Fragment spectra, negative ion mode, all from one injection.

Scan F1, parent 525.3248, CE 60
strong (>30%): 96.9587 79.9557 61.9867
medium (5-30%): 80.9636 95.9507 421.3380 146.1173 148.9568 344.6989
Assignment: Ion formula probably C29H49O6S-. This ion alone may not settle the call. Much of the strong signal is not assigned to this ion. Elutes at 12.0 min.

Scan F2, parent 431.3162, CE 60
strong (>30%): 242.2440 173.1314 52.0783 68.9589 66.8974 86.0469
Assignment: Ion formula probably C27H43O4-. Much of the strong signal is not assigned to this ion. Elutes at 10.5 min.

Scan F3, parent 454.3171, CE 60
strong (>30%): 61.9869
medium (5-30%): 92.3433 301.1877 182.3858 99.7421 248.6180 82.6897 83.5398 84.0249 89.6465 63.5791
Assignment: Ion formula probably C25H44NO6-. Elutes at 10.6 min.

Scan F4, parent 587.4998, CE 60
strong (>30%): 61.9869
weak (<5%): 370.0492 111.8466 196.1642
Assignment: Reads as inorganic or metal-containing ion. Elutes at 11.7 min.

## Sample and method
Source: Rattus norvegicus
Mass spectrometer: Thermo Q Exactive Orbitrap
Preparation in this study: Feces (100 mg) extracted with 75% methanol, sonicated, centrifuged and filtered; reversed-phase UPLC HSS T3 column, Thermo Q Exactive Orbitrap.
Health: CCl4-induced liver fibrosis
Treatment: Rhododendron molle extract
Time: 2 weeks
Dose: 0.315 g/kg body weight
Material: feces
Data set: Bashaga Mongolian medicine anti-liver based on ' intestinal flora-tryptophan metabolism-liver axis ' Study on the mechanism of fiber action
